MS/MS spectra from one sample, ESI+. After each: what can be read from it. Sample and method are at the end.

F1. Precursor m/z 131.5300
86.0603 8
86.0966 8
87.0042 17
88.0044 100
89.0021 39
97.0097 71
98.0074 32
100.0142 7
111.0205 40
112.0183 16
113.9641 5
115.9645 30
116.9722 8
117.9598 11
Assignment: No annotation. Eluted at 7.0 min.

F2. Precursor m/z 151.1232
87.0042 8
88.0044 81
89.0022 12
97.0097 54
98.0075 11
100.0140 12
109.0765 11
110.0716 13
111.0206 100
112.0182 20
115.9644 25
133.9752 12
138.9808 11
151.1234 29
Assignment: Losses from the precursor: C3H6 to 109.0765. By mass alone: 109.0765 C6H9N2+. Eluted at 7.0 min.

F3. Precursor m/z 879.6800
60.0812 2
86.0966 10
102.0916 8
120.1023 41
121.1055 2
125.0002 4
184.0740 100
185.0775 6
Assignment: By mass alone: 120.1023 C5H14NO2+, 86.0966 C5H12N+. Eluted at 7.3 min.

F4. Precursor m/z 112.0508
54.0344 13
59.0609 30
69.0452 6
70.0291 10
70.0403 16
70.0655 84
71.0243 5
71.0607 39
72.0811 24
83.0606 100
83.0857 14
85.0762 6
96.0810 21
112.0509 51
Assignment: Fragments: 70.0291 C3H4NO+, 69.0452 C3H5N2+, 54.0344 C3H4N+. Likely formula C4H5N3O ([M+H]+, ion C4H6N3O+). Eluted at 7.4 min.

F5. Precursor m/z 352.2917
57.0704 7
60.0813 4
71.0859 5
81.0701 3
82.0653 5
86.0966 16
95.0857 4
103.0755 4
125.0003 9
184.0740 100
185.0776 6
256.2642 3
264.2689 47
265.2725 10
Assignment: By mass alone: 86.0966 C5H12N+, 71.0859 C5H11+, 57.0704 C4H9+. Eluted at 7.7 min.

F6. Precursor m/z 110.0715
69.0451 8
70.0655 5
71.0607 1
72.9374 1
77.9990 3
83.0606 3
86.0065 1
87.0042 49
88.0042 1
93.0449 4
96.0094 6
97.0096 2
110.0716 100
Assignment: Likely formula C5H7N3 ([M+H]+, ion C5H8N3+). Eluted at 7.7 min.

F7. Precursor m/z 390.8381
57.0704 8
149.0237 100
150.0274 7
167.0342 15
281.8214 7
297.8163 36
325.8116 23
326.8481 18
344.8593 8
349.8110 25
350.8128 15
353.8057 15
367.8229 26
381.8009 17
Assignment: Reads as inorganic or metal-containing ion. Confidence 0.80. Eluted at 8.1 min.

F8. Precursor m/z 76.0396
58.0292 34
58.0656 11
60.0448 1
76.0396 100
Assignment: Likely formula C2H5NO2 ([M+H]+, ion C2H6NO2+). Class: Carboxylic acids and derivatives. Confidence 0.99. Eluted at 8.3 min.
Chance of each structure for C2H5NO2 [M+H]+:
- Glycine, NCC(=O)O: 0.45
- none of these: 0.55

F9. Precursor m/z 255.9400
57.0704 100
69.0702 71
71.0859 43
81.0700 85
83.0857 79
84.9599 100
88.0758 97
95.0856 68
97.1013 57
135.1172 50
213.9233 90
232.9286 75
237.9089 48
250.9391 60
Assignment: Unknown. Eluted at 8.3 min.

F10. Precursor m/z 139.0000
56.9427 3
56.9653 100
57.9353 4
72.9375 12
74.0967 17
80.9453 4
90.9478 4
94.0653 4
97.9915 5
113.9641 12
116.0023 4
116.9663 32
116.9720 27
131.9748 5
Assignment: Reads as inorganic or metal-containing ion. Confidence 0.80. Eluted at 8.7 min.

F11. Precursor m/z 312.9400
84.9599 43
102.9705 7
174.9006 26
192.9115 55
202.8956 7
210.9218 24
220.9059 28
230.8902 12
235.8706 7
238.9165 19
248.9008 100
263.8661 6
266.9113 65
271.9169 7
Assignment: Reads as inorganic or metal-containing ion. Confidence 0.80. Eluted at 8.8 min.

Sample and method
Organism or sample type: Mus musculus
Instrument: Q Exactive
Preparation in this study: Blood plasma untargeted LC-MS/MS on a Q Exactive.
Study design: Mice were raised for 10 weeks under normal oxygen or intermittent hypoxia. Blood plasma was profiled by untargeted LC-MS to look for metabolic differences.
Run details: material: blood plasma; time: 10 weeks
Title: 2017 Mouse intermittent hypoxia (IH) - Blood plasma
Keywords: intermittent hypoxia, Blood plasma
Accession: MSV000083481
